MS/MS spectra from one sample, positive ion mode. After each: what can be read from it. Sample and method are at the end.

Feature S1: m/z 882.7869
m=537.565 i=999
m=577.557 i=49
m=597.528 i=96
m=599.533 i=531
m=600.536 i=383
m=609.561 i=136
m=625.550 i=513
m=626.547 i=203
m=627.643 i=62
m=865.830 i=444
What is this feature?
Best ion formula, uncertain: C57H104NO5+. A better scan would help confirm this. RT = 69.2 min

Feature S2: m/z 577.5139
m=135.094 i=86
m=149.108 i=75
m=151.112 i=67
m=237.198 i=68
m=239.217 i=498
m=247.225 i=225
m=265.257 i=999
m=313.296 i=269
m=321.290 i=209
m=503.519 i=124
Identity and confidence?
Best ion formula, uncertain: C37H69O4+. A better scan would help confirm this. RT = 69.3 min

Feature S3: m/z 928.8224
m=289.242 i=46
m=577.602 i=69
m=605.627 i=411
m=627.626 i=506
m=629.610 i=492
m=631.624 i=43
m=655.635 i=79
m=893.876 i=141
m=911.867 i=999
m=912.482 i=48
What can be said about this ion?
Best ion formula, uncertain: C59H110NO6+. RT = 69.5 min

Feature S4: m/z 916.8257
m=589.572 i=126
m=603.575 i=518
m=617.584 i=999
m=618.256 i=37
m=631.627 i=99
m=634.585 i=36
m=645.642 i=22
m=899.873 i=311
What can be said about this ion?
Likely formula C58H106O6 ([M+NH4]+, ion C58H110NO6+). (p = 0.83). RT = 69.5 min.
Peak assignments: 617.584: C41H77O3+

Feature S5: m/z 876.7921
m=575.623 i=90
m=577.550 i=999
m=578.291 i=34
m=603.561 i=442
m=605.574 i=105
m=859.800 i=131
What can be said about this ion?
Likely formula C55H102O6 ([M+NH4]+, ion C55H106NO6+). Class: Glycerolipids. A better scan would help confirm this. (p = 0.86). RT = 69.2 min.
Peak assignments: 577.550: C38H73O3+

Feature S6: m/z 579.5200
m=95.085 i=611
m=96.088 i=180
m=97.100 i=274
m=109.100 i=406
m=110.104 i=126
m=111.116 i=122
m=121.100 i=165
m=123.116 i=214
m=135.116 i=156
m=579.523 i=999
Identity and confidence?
Low-mass fragments fit 135.116 C10H15+, 123.116 C9H15+, 121.100 C9H13+, 111.116 C8H15+, 109.100 C8H13+, 97.100 C7H13+, 95.085 C7H11+. Formula candidates: C39H67N2O+ 0.16. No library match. RT = 69.2 min

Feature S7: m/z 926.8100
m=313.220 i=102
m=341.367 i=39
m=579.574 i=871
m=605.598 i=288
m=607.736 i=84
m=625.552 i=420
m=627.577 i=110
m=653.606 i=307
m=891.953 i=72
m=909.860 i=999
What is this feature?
Best ion formula, uncertain: C59H108NO6+. A better scan would help confirm this. RT = 69.4 min

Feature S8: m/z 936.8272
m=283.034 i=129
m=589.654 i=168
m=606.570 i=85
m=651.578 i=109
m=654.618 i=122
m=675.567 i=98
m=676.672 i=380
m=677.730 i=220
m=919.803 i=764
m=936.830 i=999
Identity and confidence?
Best ion formula, uncertain: C61H110NO5+. This ion alone may not settle the call. (p = 0.63). RT = 69.4 min.
Peak assignments: 606.570: C43H74O+•; 676.672: C48H86N+; 919.803: C61H107O5+ loss of NH3; 936.830: C61H110NO5+ (precursor)

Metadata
Species: Homo sapiens
Acquired on: LTQ Orbitrap Velos
Preparation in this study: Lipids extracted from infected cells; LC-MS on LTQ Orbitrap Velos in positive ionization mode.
Treatment: mock infection
Dose: MOI 5
Time: 36 h post-infection
Method: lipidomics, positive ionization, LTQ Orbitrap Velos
Material: cells
Strain: 2B4
Project: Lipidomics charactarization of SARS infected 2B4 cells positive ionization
